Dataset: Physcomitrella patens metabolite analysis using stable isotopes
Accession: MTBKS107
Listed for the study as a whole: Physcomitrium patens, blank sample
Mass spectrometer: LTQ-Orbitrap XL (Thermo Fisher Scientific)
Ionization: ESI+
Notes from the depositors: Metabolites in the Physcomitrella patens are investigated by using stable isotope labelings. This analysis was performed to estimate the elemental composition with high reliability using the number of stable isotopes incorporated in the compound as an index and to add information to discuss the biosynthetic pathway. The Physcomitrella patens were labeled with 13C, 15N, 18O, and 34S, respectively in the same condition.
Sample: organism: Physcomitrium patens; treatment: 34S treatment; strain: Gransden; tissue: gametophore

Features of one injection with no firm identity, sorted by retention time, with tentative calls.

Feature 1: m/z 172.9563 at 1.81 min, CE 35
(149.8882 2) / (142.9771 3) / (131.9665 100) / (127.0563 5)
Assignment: Likely inorganic or metal-containing ion.

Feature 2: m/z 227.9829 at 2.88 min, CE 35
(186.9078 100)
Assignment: Likely inorganic or metal-containing ion.

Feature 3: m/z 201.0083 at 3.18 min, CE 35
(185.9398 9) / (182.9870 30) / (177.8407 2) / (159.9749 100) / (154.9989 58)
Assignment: Likely inorganic or metal-containing ion. A better scan would help confirm this.

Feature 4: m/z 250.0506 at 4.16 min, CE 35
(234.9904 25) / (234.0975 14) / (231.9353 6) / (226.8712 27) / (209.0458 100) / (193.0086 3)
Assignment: Likely inorganic or metal-containing ion. A better scan would help confirm this.

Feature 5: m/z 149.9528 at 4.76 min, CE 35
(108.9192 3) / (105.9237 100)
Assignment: Likely inorganic or metal-containing ion.

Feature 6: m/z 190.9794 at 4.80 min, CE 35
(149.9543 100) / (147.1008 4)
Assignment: Likely inorganic or metal-containing ion.

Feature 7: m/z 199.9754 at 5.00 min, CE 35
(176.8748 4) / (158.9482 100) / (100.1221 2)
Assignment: Likely inorganic or metal-containing ion.

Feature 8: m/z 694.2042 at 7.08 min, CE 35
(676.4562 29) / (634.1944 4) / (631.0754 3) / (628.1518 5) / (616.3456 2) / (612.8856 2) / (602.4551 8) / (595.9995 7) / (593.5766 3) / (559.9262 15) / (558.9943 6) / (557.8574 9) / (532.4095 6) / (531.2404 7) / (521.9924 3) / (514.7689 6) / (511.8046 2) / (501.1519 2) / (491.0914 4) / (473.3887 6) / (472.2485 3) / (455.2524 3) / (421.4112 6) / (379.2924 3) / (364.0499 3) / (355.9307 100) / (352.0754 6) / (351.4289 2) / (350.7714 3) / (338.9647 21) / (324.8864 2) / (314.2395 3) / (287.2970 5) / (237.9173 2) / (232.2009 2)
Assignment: [2M+NH4]+ of C12H18O11; a weak lead is ascorbyl glucoside, O=C1OC(C(O)CO)C(O)=C1OC1OC(CO)C(O)C(O)C1O or something close to it. This ion alone may not settle the call.
Peaks:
352.0754 = C8H18NO14+
491.0914 = C15H23O18+
628.1518 = C19H34NO22+ (C5H6 lost)

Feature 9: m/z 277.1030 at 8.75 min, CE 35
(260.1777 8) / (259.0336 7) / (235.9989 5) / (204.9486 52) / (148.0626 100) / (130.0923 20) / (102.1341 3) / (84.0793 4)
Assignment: [M+H]+ of C10H16N2O7; best candidate, uncertain: .gamma.-Glutamyl-L-glutamic Acid, NC(CCC(=O)NC(CCC(=O)O)C(=O)O)C(=O)O.
Chance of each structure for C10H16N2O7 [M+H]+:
.gamma.-Glutamyl-L-glutamic Acid, NC(CCC(=O)NC(CCC(=O)O)C(=O)O)C(=O)O 56%
none of these 44%

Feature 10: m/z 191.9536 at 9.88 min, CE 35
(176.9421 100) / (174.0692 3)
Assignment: Likely inorganic or metal-containing ion.

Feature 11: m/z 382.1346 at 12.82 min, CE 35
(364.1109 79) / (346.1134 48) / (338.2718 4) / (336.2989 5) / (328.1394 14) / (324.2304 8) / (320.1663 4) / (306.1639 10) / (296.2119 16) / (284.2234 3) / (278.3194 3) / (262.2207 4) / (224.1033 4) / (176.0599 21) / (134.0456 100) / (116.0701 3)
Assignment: Best ion formula, uncertain: C14H24NO11+.
Peaks:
134.0456 = C4H8NO4+
346.1134 = C14H20NO9+ (2 H2O lost)

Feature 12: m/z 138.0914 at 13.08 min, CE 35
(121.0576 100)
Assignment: Best ion formula, uncertain: C8H12NO+. A better scan would help confirm this. Much of the strong signal is not assigned to this ion.

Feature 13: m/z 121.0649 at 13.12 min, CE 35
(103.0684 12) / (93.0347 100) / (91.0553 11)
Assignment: Best ion formula, uncertain: C8H9O+. This ion alone may not settle the call.
Peaks:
91.0553 = C7H7+ (CH2O lost)
93.0347 = C6H5O+ (C2H4 lost)

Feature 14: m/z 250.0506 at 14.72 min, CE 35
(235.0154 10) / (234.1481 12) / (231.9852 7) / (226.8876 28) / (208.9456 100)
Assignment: Likely inorganic or metal-containing ion.

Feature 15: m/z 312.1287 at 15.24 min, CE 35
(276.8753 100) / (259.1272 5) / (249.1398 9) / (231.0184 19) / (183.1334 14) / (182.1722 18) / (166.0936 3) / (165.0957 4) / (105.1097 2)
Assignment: Best ion formula, uncertain: C14H19N2O6+. The selected precursor is its M+1 isotope peak.
